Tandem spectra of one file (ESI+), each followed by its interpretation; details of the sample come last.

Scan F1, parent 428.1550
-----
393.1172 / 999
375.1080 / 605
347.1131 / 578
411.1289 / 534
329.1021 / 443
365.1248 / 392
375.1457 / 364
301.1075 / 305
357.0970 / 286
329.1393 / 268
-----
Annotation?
Ion C19H26NO10+, likely [M+NH4]+ of C19H22O10; structure open. It comes off at 2.8 min.
Annotated peaks: 301.1075 = C17H17O5+ (C2H9NO5 lost); 329.1021 = C18H17O6+ (CH9NO4 lost); 347.1131 = C18H19O7+ (CH7NO3 lost); 357.0970 = C19H17O7+ (H9NO3 lost); 375.1080 = C19H19O8+ (2 H2O + NH3 lost); 411.1289 = C19H23O10+ (NH3 lost)

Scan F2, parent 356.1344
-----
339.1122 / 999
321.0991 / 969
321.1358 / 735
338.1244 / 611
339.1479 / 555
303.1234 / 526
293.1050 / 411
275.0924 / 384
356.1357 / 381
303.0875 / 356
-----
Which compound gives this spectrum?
Ion formula C16H22NO8+; adduct and structure open. It comes off at 2.8 min.
Annotated peaks: 275.0924 = C15H15O5+ (CH7NO3 lost); 303.0875 = C16H15O6+ (2 H2O + NH3 lost); 338.1244 = C16H20NO7+ (H2O lost); 356.1357 = C16H22NO8+ (precursor)

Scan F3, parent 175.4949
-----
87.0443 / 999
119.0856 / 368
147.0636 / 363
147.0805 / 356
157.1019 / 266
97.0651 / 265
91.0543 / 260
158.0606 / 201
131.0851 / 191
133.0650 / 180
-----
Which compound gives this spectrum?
Reads as siloxane background ion. This scan alone may not settle the call. It comes off at 2.9 min.

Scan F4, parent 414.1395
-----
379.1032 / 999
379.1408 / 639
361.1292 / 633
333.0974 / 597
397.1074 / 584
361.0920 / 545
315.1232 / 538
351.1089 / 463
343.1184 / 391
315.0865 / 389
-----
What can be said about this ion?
Ion C18H24NO10+, likely [M+NH4]+ of C18H20O10; structure open. It comes off at 2.8 min.
Annotated peaks: 315.0865 = C17H15O6+ (CH9NO4 lost); 333.0974 = C17H17O7+ (CH7NO3 lost); 351.1089 = C17H19O8+ (CH5NO2 lost); 361.0920 = C18H17O8+ (2 H2O + NH3 lost); 379.1032 = C18H19O9+ (H2O + NH3 lost)

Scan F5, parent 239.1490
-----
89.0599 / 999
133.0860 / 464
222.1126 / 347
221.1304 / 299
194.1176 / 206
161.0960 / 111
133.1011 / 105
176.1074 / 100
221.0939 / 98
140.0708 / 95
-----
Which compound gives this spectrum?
Low-mass fragments fit 140.0708 C7H10NO2+, 133.0860 C6H13O3+, 89.0599 C4H9O2+. Commonly read as 133.0860 (polyethylene glycol unit), 89.0599 (polyethylene glycol unit), though other structures fit. No confident formula. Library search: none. It comes off at 2.9 min.

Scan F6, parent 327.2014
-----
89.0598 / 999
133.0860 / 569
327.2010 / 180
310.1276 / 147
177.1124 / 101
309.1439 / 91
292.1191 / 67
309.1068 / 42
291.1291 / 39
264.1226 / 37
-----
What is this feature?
[M+H]+ of C14H30O8; a weak lead is heptaethylene glycol, OCCOCCOCCOCCOCCOCCOCCO or something close to it. It comes off at 3.0 min.
Candidates for C14H30O8 [M+H]+, with the chance of each: heptaethylene glycol, OCCOCCOCCOCCOCCOCCOCCO: 14%; not listed: 86%
Annotated peaks: 89.0598 = C4H9O2+; 133.0860 = C6H13O3+ (C8H18O5 lost); 177.1124 = C8H17O4+ (C6H14O4 lost); 327.2010 = C14H31O8+ (precursor)

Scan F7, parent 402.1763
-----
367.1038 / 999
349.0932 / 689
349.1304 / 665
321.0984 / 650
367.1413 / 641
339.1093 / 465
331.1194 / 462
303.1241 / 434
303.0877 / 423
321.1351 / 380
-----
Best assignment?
Ion C18H28NO9+, likely [M+NH4]+ of C18H24O9; structure open. It comes off at 2.8 min.

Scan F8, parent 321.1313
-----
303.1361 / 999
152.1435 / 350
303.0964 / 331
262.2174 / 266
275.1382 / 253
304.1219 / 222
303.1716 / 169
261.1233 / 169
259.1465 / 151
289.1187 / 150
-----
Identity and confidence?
Best ion formula, uncertain: C15H22NaO6+. This spectrum alone may not be enough to confirm it. It comes off at 2.9 min.

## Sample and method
Source given for the study: Ocean Environmental Samples
MS platform: Q Exactive
Method: Q Exactive LC-MS
Dataset: 220420 PlumesBlooms EnvMetabOrbi
MassIVE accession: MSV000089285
